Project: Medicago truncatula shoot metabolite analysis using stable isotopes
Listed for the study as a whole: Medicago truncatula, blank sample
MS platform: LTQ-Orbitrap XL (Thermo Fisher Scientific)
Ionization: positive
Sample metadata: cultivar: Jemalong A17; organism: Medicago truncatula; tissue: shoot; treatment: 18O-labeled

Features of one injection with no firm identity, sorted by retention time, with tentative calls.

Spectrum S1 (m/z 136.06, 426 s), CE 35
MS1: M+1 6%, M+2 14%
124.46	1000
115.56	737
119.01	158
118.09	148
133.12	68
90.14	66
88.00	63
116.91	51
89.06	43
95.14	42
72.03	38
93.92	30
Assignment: Best ion formula, uncertain: C5H6N5+. This spectrum alone may not be enough to confirm it.

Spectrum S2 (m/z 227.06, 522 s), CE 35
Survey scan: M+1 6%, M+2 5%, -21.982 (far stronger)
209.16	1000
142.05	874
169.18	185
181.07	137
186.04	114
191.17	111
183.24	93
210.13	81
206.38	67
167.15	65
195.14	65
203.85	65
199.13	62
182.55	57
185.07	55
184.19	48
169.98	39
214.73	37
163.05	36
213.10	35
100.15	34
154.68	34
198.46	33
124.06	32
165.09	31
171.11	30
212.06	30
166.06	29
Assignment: Best ion formula, uncertain: C13H11N2S+. This spectrum alone may not be enough to confirm it.

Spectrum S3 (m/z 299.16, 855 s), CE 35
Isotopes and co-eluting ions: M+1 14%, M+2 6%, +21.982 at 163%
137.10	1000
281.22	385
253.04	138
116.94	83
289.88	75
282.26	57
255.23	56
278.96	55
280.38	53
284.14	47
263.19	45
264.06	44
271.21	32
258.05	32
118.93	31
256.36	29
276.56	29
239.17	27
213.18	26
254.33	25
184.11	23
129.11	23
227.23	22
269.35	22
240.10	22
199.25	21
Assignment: Best ion formula, uncertain: C12H28O6P+. This spectrum alone may not be enough to confirm it.

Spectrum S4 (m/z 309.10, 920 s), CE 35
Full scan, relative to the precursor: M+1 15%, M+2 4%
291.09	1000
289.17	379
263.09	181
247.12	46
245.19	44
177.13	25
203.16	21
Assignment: Best ion formula, uncertain: C15H17O7+. This spectrum alone may not be enough to confirm it.

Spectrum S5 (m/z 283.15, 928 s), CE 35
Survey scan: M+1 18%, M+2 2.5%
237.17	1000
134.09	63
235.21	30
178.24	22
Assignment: Best ion formula, uncertain: C15H23O5+. This spectrum alone may not be enough to confirm it.

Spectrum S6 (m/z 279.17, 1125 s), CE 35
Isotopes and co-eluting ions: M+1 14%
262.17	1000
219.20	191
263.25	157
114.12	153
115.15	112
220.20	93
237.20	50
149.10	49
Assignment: Best ion formula, uncertain: C15H23N2O3+. This spectrum alone may not be enough to confirm it.

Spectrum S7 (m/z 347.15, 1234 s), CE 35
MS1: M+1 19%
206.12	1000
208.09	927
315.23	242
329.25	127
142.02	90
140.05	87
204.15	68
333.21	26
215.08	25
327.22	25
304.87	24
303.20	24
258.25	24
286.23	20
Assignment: Best ion formula, uncertain: C19H23O6+. This spectrum alone may not be enough to confirm it. Confidence 0.53.

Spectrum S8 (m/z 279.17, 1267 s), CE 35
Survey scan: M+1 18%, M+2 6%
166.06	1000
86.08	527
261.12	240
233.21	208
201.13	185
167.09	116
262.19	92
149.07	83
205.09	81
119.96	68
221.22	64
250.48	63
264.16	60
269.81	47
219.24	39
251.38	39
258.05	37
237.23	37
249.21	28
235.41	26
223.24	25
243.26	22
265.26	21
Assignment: Best ion formula, uncertain: C15H23N2O3+. This spectrum alone may not be enough to confirm it.

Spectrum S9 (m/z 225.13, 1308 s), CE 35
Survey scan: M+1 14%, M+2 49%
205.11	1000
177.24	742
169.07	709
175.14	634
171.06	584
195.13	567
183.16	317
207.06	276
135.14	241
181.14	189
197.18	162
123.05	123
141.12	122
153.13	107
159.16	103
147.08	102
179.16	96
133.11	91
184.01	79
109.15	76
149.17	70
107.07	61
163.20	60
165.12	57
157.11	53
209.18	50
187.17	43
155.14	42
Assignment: Best ion formula, uncertain: C16H17O+. This spectrum alone may not be enough to confirm it.

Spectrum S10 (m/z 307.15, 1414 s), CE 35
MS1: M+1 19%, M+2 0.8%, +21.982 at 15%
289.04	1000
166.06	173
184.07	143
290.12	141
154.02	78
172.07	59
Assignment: Best ion formula, uncertain: C17H23O5+. This spectrum alone may not be enough to confirm it.

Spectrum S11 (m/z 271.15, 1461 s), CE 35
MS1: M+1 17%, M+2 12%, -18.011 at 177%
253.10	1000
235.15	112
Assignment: Best ion formula, uncertain: C14H23O5+. This spectrum alone may not be enough to confirm it.

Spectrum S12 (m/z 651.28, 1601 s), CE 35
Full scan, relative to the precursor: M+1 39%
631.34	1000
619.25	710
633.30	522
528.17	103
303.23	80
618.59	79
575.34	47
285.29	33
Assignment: Best ion formula, uncertain: C37H39N4O7+. This spectrum alone may not be enough to confirm it.

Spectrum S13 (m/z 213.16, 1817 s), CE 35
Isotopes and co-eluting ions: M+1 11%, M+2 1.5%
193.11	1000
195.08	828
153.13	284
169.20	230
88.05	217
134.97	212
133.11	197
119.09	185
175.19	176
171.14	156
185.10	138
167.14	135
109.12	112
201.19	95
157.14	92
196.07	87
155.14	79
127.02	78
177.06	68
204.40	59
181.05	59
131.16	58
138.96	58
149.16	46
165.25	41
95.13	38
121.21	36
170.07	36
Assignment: Best ion formula, uncertain: C16H21+. This spectrum alone may not be enough to confirm it.

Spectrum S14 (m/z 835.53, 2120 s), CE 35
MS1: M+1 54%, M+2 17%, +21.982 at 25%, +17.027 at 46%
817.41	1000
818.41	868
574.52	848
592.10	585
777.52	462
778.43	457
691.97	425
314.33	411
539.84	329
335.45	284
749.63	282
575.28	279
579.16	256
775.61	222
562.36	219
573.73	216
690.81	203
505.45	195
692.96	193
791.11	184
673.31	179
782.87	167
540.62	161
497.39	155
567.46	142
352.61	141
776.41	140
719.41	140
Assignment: Best ion formula, uncertain: C43H80O13P+. This spectrum alone may not be enough to confirm it.

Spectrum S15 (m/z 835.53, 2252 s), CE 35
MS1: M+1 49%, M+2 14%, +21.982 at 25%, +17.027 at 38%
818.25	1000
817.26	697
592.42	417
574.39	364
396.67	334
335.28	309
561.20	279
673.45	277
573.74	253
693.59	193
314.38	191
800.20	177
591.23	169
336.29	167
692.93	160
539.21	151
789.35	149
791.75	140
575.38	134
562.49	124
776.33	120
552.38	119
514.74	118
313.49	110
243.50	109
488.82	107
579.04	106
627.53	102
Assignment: Best ion formula, uncertain: C43H80O13P+. This spectrum alone may not be enough to confirm it.

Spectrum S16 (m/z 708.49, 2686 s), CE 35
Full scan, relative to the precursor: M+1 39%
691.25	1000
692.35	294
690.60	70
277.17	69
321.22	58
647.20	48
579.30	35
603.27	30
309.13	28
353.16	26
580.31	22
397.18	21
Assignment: Best ion formula, uncertain: C36H70NO12+. This spectrum alone may not be enough to confirm it.
